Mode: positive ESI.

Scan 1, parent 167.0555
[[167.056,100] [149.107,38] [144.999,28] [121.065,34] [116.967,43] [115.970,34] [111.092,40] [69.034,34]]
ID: Likely inorganic or metal-containing ion. A better scan would help confirm this. RT = 67 s

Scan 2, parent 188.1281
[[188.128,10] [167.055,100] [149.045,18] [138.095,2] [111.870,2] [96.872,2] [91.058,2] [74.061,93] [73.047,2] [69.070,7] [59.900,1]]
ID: C9H18NO3+; most likely C9H17NO3 as [M+H]+. No structure assigned. Some main peaks are unassigned, so the spectrum may be mixed. RT = 69 s

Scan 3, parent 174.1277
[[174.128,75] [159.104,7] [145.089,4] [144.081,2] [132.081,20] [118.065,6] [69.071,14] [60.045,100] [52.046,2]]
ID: The ion is C12H16N+. RT = 71 s

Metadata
The study covers: Botrytis cinerea, Bacillus subtilis
MS platform: Q Exactive HF
Study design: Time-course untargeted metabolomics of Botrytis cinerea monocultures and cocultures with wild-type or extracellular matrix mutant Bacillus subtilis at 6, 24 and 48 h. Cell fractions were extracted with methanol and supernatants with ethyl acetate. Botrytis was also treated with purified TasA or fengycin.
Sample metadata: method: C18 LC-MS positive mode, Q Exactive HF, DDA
Study: Botrytis-Bacillus - Interaction
